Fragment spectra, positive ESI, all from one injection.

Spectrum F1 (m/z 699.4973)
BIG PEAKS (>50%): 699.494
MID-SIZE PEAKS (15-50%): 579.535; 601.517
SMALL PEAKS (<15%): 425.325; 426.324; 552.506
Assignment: Likely the lipid PA 34:0 (C37H73O8P, [M+Na]+). It comes off at 8.0 min.
Fragment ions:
- 579.535 C35H72NaO4+
- 601.517 C37H70NaO4+ loss of H3PO4
- 699.494 precursor

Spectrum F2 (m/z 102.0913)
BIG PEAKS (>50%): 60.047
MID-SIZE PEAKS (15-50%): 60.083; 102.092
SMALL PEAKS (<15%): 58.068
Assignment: Best ion formula, uncertain: C5H12NO+. It comes off at 8.5 min.

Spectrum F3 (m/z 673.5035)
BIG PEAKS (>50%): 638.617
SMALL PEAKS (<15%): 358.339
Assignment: Reads as inorganic or metal-containing ion. This scan alone may not settle the call. It comes off at 9.3 min.

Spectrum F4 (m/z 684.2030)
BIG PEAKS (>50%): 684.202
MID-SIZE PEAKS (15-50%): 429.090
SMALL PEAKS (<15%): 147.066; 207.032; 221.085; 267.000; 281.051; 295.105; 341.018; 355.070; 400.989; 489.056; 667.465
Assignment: Reads as siloxane background ion. It comes off at 8.1 min.

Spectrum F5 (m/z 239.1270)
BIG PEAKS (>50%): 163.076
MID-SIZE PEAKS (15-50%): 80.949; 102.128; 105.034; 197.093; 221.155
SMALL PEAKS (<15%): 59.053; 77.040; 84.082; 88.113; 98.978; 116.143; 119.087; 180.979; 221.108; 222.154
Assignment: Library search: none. No confident formula. Fragments with one fitting formula: 102.128 C6H16N+, 77.040 C6H5+. It comes off at 12.1 min.

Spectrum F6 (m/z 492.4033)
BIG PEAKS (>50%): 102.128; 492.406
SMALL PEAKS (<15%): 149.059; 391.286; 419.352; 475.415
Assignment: Best ion formula, uncertain: C30H54NO4+. It comes off at 8.1 min.
Fragment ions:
- 102.128 C6H16N+
- 419.352 C27H47O3+ loss of C3H7NO
- 492.406 precursor

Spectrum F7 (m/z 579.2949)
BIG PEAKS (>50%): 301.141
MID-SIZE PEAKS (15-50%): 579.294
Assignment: Best ion formula, uncertain: C32H44NaO8+. This scan alone may not settle the call. It comes off at 8.5 min.

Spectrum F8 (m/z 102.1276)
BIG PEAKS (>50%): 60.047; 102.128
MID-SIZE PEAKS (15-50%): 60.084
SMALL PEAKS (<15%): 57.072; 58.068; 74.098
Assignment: Best ion formula, uncertain: C6H16N+. Some main peaks are unassigned, so the spectrum may be mixed. It comes off at 11.3 min.

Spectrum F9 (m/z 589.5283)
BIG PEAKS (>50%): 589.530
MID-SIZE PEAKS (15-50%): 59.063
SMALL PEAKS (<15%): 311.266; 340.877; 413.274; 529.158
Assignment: Best ion formula, uncertain: C37H69N2O3+. This ion alone may not settle the call. It comes off at 8.2 min.

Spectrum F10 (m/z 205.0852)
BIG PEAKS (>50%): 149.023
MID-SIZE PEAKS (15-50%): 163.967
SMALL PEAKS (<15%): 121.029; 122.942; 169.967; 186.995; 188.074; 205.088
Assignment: [M+H-H2O]+ of C12H14O4; probably Monobutyl phthalate, CCCCOC(=O)c1ccccc1C(=O)O or a near isomer. Class: Benzene and substituted derivatives. It comes off at 11.3 min.
Fragment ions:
- 121.029 C7H5O2+ loss of C5H8O
- 149.023 C8H5O3+ loss of C4H8
Possible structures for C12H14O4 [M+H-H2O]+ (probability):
- 40% Monobutyl phthalate, CCCCOC(=O)c1ccccc1C(=O)O
- 60% something else

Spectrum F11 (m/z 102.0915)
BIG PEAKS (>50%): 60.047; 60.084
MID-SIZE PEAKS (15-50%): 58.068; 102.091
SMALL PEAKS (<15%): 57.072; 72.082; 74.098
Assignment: Best ion formula, uncertain: C5H12NO+. It comes off at 12.4 min.

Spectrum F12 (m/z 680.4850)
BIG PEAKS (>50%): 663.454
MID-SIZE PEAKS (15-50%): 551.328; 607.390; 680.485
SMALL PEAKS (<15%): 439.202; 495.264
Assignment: [M+NH4]+ of C42H63O4P; probably Tris(2,4-di-tert-butylphenyl)phosphate, CC(C)(C)c1ccc(OP(=O)(Oc2ccc(C(C)(C)C)cc2C(C)(C)C)Oc2ccc(C(C)(C)C)cc2C(C)(C)C)c(C(C)(C)C)c1 or a near isomer. Class: Organic phosphoric acids and derivatives. It comes off at 12.1 min.
Fragment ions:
- 495.264 C30H40O4P+
- 551.328 C34H48O4P+
- 607.390 C38H56O4P+ loss of C4H11N
- 663.454 C42H64O4P+ loss of NH3
- 680.485 precursor
Possible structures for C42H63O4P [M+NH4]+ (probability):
- 36% Tris(2,4-di-tert-butylphenyl)phosphate, CC(C)(C)c1ccc(OP(=O)(Oc2ccc(C(C)(C)C)cc2C(C)(C)C)Oc2ccc(C(C)(C)C)cc2C(C)(C)C)c(C(C)(C)C)c1
- 64% something else

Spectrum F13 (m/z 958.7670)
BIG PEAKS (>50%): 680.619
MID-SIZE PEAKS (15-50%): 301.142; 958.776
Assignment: Best ion formula, uncertain: C56H105NNaO9+. This ion alone may not settle the call. It comes off at 9.3 min.

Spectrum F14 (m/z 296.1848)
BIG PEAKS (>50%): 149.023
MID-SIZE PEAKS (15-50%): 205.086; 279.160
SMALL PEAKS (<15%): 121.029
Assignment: [M+NH4]+ of C16H22O4; probably Dibutyl phthalate, CCCCOC(=O)c1ccccc1C(=O)OCCCC or a near isomer. Class: Benzene and substituted derivatives. It comes off at 11.8 min.
Fragment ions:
- 149.023 C8H5O3+
- 279.160 C16H23O4+ loss of NH3
Possible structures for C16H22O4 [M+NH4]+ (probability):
- 45% Dibutyl phthalate, CCCCOC(=O)c1ccccc1C(=O)OCCCC
- 3% Diisobutyl phthalate, CC(C)COC(=O)c1ccccc1C(=O)OCC(C)C
- 52% something else

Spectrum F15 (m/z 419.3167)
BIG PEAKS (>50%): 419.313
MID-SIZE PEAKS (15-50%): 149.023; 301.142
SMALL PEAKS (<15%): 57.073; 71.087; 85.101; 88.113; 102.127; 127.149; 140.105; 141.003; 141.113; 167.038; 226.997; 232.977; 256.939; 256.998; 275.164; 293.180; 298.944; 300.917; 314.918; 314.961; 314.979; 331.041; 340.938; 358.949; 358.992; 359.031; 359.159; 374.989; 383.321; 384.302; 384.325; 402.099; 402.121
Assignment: Ion formula C26H43O4+; adduct and structure open. It comes off at 12.2 min.

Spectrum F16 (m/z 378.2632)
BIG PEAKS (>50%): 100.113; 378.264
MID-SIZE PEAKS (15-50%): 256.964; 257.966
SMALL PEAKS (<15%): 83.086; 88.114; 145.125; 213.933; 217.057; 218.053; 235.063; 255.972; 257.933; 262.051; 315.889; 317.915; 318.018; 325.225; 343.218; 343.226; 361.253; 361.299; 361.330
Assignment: Best ion formula, uncertain: C22H36NO4+. It comes off at 8.5 min.
Fragment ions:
- 83.086 C6H11+
- 100.113 C6H14N+
- 343.226 C22H31O3+ loss of H2O + NH3
- 378.264 precursor

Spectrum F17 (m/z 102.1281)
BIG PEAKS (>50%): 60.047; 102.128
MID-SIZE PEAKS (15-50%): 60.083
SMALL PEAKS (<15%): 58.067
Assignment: Best ion formula, uncertain: C6H16N+. It comes off at 7.9 min.

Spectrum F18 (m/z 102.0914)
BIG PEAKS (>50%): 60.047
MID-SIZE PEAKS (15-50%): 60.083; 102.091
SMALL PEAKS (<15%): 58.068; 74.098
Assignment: Best ion formula, uncertain: C5H12NO+. It comes off at 9.5 min.

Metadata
Method: reversed-phase LC-MS QTOF positive mode
Run type: standard
Material: lipid standards
Study: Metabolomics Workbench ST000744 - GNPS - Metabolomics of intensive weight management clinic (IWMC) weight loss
Keywords: Metabolomics Workbench, ST000744, MS analysis
